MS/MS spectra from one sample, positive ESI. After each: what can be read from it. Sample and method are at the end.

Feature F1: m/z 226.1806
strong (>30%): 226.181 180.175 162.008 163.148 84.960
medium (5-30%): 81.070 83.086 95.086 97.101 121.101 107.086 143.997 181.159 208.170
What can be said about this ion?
Mass differences fit H2O to 208.170, CH3NO to 181.159, CH2O2 to 180.175. Best ion formula, uncertain: C13H24NO2+. It comes off at 3.7 min.

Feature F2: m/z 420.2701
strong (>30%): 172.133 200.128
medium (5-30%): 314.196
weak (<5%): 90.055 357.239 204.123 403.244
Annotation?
Likely formula C19H34N2O7 ([M+NH4]+, ion C19H38N3O7+). It comes off at 4.1 min.
Candidates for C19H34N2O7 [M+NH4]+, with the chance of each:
- 27% CC(C)CC(OC(=O)C(NC(=O)C(O)C(C)C)C(C)C)C(=O)NC(C)C(=O)O
- 73% none of these

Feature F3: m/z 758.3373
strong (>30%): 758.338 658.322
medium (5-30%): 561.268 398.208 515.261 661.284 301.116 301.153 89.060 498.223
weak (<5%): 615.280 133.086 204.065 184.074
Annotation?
Likely formula C38H49N5O10 ([M+Na]+, ion C38H49N5NaO10+). It comes off at 3.5 min.

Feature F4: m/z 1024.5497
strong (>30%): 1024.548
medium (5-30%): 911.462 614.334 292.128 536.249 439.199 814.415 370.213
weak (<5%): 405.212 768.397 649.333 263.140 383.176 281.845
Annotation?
Likely formula C52H75N9O11 ([M+Na]+, ion C52H75N9NaO11+). It comes off at 3.3 min.

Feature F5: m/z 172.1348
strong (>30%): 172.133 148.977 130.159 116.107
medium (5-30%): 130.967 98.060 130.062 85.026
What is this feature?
Low-mass fragments fit 116.107 C6H14NO+. No confident formula. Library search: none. It comes off at 4.1 min.

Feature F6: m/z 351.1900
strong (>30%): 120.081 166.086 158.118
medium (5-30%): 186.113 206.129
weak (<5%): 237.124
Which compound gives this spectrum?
Low-mass fragments fit 158.118 C8H16NO2+, 120.081 C8H10N+. No confident formula. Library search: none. It comes off at 3.4 min.

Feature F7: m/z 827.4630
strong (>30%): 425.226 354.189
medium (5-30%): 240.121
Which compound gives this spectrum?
Best ion formula, uncertain: C38H68N4NaO14+. This ion alone may not settle the call. It comes off at 4.1 min.

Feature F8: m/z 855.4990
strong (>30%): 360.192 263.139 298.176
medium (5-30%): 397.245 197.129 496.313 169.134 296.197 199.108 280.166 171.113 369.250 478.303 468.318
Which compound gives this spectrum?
Tentatively CC(C)C(NC(=O)C(NC(=O)C1CCCN1C(=O)C(N)C(C)O)C(C)C)C(=O)NC(C(=O)N1CCCC1C(=O)N1CCCC1C(=O)NC(Cc1ccccc1)C(=O)O)C(C)C or a related isomer (C43H66N8O10, [M+H]+). Likely class: Polypeptides. It comes off at 3.0 min.
Candidates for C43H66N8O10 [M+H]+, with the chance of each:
- 64% CC(C)C(NC(=O)C(NC(=O)C1CCCN1C(=O)C(N)C(C)O)C(C)C)C(=O)NC(C(=O)N1CCCC1C(=O)N1CCCC1C(=O)NC(Cc1ccccc1)C(=O)O)C(C)C
- 36% none of these

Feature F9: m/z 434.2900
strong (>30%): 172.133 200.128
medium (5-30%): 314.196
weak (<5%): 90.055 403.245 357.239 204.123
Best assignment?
Low-mass fragments fit 172.133 C9H18NO2+. Ranked ion formulas (unconfirmed): C25H40NO5+ 0.82. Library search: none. It comes off at 4.1 min.

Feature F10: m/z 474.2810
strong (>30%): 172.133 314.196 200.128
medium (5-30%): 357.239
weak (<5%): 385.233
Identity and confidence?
Best ion formula, uncertain: C22H40N3O8+. It comes off at 4.1 min.

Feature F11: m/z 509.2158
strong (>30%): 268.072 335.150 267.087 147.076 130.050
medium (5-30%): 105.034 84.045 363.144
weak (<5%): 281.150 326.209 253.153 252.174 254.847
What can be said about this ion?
Best ion formula, uncertain: C25H29N6O6+. It comes off at 3.6 min.
Candidates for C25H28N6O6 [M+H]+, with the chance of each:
- 20% CCC(C)C(NC(=O)c1cccc2nc3c(C(N)=O)cccc3nc12)C(=O)NC(CCC(N)=O)C(=O)O (in silico)
- 80% none of these

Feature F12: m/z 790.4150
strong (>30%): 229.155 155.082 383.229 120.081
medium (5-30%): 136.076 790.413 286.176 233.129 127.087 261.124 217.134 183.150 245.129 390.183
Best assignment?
Likely CCC(C)C(NC(=O)C1CCCN1C(=O)CNC(=O)C1CCCN1C(=O)C(Cc1ccccc1)NC(=O)C1CCCN1C(=O)C(N)Cc1ccc(O)cc1)C(=O)O or a close isomer (C41H55N7O9, [M+H]+). It comes off at 3.0 min.
Candidates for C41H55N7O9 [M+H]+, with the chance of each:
- 76% CCC(C)C(NC(=O)C1CCCN1C(=O)CNC(=O)C1CCCN1C(=O)C(Cc1ccccc1)NC(=O)C1CCCN1C(=O)C(N)Cc1ccc(O)cc1)C(=O)O
- 24% none of these

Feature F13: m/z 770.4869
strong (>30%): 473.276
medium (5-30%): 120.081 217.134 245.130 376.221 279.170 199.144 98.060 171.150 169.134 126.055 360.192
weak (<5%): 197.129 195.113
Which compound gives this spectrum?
Likely formula C40H63N7O8 ([M+H]+, ion C40H64N7O8+). It comes off at 3.4 min.
Candidates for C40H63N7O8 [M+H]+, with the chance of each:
- 14% CC(C)CC(NC(=O)C(Cc1ccccc1)NC(=O)C1CCCN1C(=O)C1CCCN1C(=O)C(NC(=O)C(NC(=O)C(N)C(C)C)C(C)C)C(C)C)C(=O)O (in silico)
- 86% none of these

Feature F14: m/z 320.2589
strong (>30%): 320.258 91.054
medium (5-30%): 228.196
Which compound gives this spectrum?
Likely formula C20H34NO2 ([M]+, ion C20H34NO2+). Likely class: Benzene and substituted derivatives. It comes off at 3.6 min.
Candidates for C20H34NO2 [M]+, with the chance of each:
- 16% C[N+](C)(CCCCCCCCCCC(=O)O)Cc1ccccc1 (in silico)
- 84% none of these

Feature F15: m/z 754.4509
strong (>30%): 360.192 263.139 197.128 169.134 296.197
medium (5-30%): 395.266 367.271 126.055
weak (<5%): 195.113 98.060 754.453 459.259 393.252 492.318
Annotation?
Likely formula C39H59N7O8 ([M+H]+, ion C39H60N7O8+). Likely class: Polypeptides. It comes off at 3.0 min.
Candidates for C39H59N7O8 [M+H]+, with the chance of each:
- 12% CC(C)C(N)C(=O)N1CCCC1C(=O)NC(C(=O)NC(C(=O)N1CCCC1C(=O)N1CCCC1C(=O)NC(Cc1ccccc1)C(=O)O)C(C)C)C(C)C (in silico)
- 88% none of these

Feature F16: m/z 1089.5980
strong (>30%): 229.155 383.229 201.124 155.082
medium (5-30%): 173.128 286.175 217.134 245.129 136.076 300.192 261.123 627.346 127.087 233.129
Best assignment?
Tentatively CCC(C)C(NC(=O)C1CCCN1C(=O)CNC(=O)C1CCCN1C(=O)C(Cc1ccccc1)NC(=O)C1CCCN1C(=O)C(Cc1ccc(O)cc1)NC(=O)C(NC(=O)C(CC(C)C)NC(=O)C(N)CO)C(C)C)C(=O)O or a related isomer (C55H80N10O13, [M+H]+). It comes off at 3.4 min.

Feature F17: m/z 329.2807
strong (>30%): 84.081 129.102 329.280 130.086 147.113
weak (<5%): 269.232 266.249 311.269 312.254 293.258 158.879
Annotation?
Tentatively Lauroyl Lysine, CCCCCCCCCCCC(=O)NCCCCC(N)C(=O)O or a related isomer (C18H36N2O3, [M+H]+). Likely class: Carboxylic acids and derivatives. It comes off at 4.2 min.
Candidates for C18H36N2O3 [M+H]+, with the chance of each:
- 62% Lauroyl Lysine, CCCCCCCCCCCC(=O)NCCCCC(N)C(=O)O
- 10% Lys-C12:0, CCCCCCCCCCCC(=O)NC(CCCCN)C(=O)O
- 28% none of these

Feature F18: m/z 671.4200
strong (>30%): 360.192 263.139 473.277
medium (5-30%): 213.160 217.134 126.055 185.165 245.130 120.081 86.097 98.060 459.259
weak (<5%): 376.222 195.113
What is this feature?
Low-mass fragments fit 126.055 C6H8NO2+, 120.081 C8H10N+, 86.097 C5H12N+. No confident formula. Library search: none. It comes off at 3.1 min.

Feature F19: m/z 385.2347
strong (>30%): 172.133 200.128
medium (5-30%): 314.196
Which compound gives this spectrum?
Likely formula C19H32N2O6 ([M+H]+, ion C19H33N2O6+). It comes off at 4.1 min.

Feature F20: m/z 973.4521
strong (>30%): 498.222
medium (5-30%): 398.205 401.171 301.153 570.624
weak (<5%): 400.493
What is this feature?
Likely formula C24H33N3O7 ([2M+Na]+, ion C48H66N6NaO14+). Likely class: Carboxylic acids and derivatives. This ion alone may not settle the call. It comes off at 3.3 min.

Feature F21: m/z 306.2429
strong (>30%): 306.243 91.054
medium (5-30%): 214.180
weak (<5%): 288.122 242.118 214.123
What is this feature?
Likely formula C19H32NO2 ([M]+, ion C19H32NO2+). It comes off at 3.3 min.
Candidates, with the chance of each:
- 16% C[N+](C)(CCCCCCCCCC(=O)O)Cc1ccccc1 as [M]+ (in silico)
- 3% O=C(O)CCCCCCCCCCCNCc1ccccc1 as [M+H]+ (in silico)
- 81% none of these

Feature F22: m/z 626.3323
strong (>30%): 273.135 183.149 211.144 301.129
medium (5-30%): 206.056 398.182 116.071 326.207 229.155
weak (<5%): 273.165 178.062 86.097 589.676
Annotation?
Likely formula C31H43N7O7 ([M+H]+, ion C31H44N7O7+). It comes off at 3.7 min.

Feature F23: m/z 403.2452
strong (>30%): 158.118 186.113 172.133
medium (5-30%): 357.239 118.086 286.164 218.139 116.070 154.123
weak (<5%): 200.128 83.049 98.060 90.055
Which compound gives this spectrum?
Mass differences fit CH2O2 to 357.239. Likely formula C19H34N2O7 ([M+H]+, ion C19H35N2O7+). It comes off at 3.8 min.

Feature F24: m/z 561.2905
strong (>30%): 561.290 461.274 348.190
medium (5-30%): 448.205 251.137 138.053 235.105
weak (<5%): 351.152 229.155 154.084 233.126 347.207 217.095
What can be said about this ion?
Ranked ion formulas (unconfirmed): C26H42N4NaO8+ 0.14. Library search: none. It comes off at 3.1 min.

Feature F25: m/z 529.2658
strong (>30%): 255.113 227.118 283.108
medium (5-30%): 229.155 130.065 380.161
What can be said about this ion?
Likely formula C27H36N4O7 ([M+H]+, ion C27H37N4O7+). This ion alone may not settle the call. It comes off at 3.4 min.

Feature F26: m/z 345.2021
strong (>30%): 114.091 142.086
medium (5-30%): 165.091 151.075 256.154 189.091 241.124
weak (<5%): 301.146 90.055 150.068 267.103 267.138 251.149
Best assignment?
Low-mass fragments fit 165.091 C10H13O2+, 142.086 C7H12NO2+, 114.091 C6H12NO+. Ranked ion formulas (unconfirmed): C16H29N2O6+ 0.72. If right, neutral C16H28N2O6, [M+H]+. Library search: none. It comes off at 3.4 min.

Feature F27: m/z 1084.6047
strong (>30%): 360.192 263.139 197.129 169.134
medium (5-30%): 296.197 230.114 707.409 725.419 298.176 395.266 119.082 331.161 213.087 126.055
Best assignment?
Tentatively CC(C)C(NC(=O)C(NC(=O)C1CCCN1C(=O)C(NC(=O)C(CCC(N)=O)NC(=O)C(N)C(C)O)C(C)O)C(C)C)C(=O)NC(C(=O)N1CCCC1C(=O)N1CCCC1C(=O)NC(Cc1ccccc1)C(=O)O)C(C)C or a related isomer (C52H81N11O14, [M+H]+). Likely class: Carboxylic acids and derivatives. It comes off at 3.0 min.
Candidates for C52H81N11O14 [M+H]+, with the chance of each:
- 35% CC(C)C(NC(=O)C(NC(=O)C1CCCN1C(=O)C(NC(=O)C(CCC(N)=O)NC(=O)C(N)C(C)O)C(C)O)C(C)C)C(=O)NC(C(=O)N1CCCC1C(=O)N1CCCC1C(=O)NC(Cc1ccccc1)C(=O)O)C(C)C
- 65% none of these

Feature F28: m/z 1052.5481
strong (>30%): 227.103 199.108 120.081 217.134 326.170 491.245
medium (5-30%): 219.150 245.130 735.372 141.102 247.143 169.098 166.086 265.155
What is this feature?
Tentatively CC(NC(=O)C(NC(=O)C(N)Cc1ccccc1)C(C)C)C(=O)N1CCCC1C(=O)NC(Cc1ccccc1)C(=O)N1CCCC1C(=O)NC(CCC(=O)O)C(=O)NC(C(=O)NC(Cc1ccccc1)C(=O)O)C(C)C or a related isomer (C55H73N9O12, [M+H]+). Likely class: Carboxylic acids and derivatives. It comes off at 3.5 min.
Candidates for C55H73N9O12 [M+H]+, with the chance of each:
- 60% CC(NC(=O)C(NC(=O)C(N)Cc1ccccc1)C(C)C)C(=O)N1CCCC1C(=O)NC(Cc1ccccc1)C(=O)N1CCCC1C(=O)NC(CCC(=O)O)C(=O)NC(C(=O)NC(Cc1ccccc1)C(=O)O)C(C)C
- 40% none of these

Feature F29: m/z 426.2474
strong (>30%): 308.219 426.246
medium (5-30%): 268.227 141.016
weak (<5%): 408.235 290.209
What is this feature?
Ranked ion formulas (unconfirmed): C20H37NNaO7+ 0.57. If right, neutral C20H37NO7, [M+Na]+. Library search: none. It comes off at 3.5 min.

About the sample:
Organism or sample type: Bacillus cereus
Mass spectrometer: Q Exactive
Preparation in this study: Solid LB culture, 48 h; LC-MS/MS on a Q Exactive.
This injection: medium: LB agar; genotype: tasA mutant; time: 48 h; strain: AH187
Study: Baccereus
